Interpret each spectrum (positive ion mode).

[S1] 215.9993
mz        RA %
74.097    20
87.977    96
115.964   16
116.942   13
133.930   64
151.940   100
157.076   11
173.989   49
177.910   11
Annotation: Likely inorganic or metal-containing ion. Retention time: 544 s.

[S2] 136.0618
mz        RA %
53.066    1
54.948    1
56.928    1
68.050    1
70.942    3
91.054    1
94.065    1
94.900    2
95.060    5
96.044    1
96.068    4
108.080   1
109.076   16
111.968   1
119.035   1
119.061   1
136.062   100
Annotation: Composition C5H6N5+; not identified further. Retention time: 545 s.

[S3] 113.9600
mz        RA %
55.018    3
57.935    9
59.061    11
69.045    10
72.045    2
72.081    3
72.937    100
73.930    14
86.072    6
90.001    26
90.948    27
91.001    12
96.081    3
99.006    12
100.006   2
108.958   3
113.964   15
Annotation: Likely inorganic or metal-containing ion. This scan alone may not settle the call. Retention time: 546 s.

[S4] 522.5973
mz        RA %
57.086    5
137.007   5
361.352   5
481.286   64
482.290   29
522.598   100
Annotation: Best ion formula, uncertain: C36H76N+. Retention time: 547 s.

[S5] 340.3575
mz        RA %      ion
51.087    5
116.419   5
284.295   23        C18H38NO+
340.357   100       C22H46NO+ precursor
Annotation: Composition C22H46NO+; not identified further. This scan alone may not settle the call. Retention time: 548 s.
Ranked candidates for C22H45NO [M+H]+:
- Docosanamide, CCCCCCCCCCCCCCCCCCCCCC(N)=O (18%)
- N-butyloctadecanamide, CCCCCCCCCCCCCCCCCC(=O)NCCCC (4%)
- something else (78%)

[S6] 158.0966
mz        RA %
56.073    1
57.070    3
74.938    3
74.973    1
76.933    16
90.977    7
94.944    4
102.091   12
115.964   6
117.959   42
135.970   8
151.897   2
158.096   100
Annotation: Likely inorganic or metal-containing ion. Retention time: 549 s.

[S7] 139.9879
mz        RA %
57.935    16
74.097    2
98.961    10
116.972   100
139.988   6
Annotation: Likely inorganic or metal-containing ion. Retention time: 550 s.

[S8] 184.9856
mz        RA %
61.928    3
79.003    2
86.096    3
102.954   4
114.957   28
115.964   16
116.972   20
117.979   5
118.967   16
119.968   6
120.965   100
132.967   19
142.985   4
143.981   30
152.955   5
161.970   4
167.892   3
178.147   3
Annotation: Likely inorganic or metal-containing ion. Retention time: 551 s.

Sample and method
Source: Mus musculus
Mass spectrometer: Q Exactive
Preparation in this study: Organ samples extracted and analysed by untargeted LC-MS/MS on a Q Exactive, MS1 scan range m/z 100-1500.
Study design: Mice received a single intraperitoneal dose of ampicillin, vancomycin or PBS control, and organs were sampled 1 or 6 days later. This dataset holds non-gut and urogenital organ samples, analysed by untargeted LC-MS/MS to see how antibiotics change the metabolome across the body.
Sex: female
Data set: ABX 3D Mouse Plates 22-28
